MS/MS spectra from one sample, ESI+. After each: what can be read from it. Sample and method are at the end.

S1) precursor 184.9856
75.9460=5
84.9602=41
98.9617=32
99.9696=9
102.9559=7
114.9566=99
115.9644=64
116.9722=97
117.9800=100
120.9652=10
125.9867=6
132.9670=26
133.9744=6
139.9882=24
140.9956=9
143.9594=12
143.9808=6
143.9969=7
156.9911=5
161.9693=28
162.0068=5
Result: Likely inorganic or metal-containing ion. Elutes at 8.1 min.

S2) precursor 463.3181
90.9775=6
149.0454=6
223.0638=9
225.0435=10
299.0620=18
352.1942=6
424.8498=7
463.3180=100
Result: Composition C29H44NaO3+; not identified further. Another ion of the same compound would help confirm this. Elutes at 8.3 min.

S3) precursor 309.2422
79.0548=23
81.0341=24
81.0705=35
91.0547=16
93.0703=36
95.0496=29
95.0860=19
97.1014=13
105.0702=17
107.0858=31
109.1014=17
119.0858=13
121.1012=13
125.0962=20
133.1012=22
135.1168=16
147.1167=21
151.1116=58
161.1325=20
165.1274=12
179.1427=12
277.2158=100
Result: Probably FA 18:3;O methyl ester, C19H32O3, as [M+H]+. Elutes at 8.0 min.
Fragment ions: m/z 79.0548 C6H7+ | m/z 81.0341 C5H5O+ | m/z 81.0705 C6H9+ | m/z 91.0547 C7H7+ | m/z 93.0703 C7H9+ | m/z 95.0496 C6H7O+ | m/z 95.0860 C7H11+ | m/z 97.1014 C7H13+ | m/z 105.0702 C8H9+ | m/z 107.0858 C8H11+ | m/z 109.1014 C8H13+ | m/z 119.0858 C9H11+ | m/z 121.1012 C9H13+ | m/z 125.0962 C8H13O+ | m/z 133.1012 C10H13+ | m/z 135.1168 C10H15+ | m/z 147.1167 C11H15+ | m/z 151.1116 C10H15O+ | m/z 161.1325 C12H17+ | m/z 165.1274 C11H17O+ | m/z 179.1427 C12H19O+ | m/z 277.2158 C18H29O2+

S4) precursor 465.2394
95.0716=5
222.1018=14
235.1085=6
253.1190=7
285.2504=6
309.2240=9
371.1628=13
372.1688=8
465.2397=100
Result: Composition C30H34NaO3+; not identified further. Another ion of the same compound would help confirm this. Elutes at 8.2 min.

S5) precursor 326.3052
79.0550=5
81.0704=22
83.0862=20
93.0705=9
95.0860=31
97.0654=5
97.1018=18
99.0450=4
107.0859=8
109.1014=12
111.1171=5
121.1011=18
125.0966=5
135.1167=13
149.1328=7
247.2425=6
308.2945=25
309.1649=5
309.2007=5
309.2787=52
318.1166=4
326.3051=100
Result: A weak lead: NAE 18:1, C20H39NO2, [M+H]+. Elutes at 7.8 min.
Fragment ions: m/z 79.0550 C6H7+ | m/z 81.0704 C6H9+ | m/z 83.0862 C6H11+ | m/z 93.0705 C7H9+ | m/z 95.0860 C7H11+ | m/z 97.0654 C6H9O+ | m/z 97.1018 C7H13+ | m/z 99.0450 C5H7O2+ | m/z 107.0859 C8H11+ | m/z 109.1014 C8H13+ | m/z 111.1171 C8H15+ | m/z 121.1011 C9H13+ | m/z 125.0966 C8H13O+ | m/z 135.1167 C10H15+ | m/z 149.1328 C11H17+ | m/z 247.2425 C18H31+ | m/z 308.2945 C20H38NO+ | m/z 309.2787 C20H37O2+ | m/z 326.3051 C20H40NO2+ (precursor)

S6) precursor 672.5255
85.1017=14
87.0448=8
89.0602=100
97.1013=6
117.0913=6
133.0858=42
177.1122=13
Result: Tentatively CCCCCCCCCCCCCCOCCOCCOCCOCCOCCOCCOCCOCCOCCOCCO or a related isomer (C34H70O11, [M+NH4]+). Elutes at 8.4 min.
Candidates for C34H70O11 [M+NH4]+, with the chance of each: CCCCCCCCCCCCCCOCCOCCOCCOCCOCCOCCOCCOCCOCCOCCO (0.57) | other (0.43)
Fragment ions: m/z 85.1017 C6H13+ | m/z 87.0448 C4H7O2+ | m/z 89.0602 C4H9O2+ | m/z 97.1013 C7H13+ | m/z 117.0913 C6H13O2+ | m/z 133.0858 C6H13O3+ | m/z 177.1122 C8H17O4+

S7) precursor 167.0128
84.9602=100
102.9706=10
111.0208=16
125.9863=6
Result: Likely inorganic or metal-containing ion. Elutes at 8.1 min.

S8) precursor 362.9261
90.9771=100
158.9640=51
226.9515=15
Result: Probably not a sample metabolite as such: salt cluster ion, C5H5O10Na6+. Elutes at 8.2 min.

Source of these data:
Organism: Stachytarpheta cayennensis
Mass spectrometer: Q Exactive
Sample metadata: method: C18 reverse phase, positive mode, Q Exactive; extract: methanol-water (4:1); latitude and longitude as deposited: 21.62 N, 158.02 W; material: plant
Study: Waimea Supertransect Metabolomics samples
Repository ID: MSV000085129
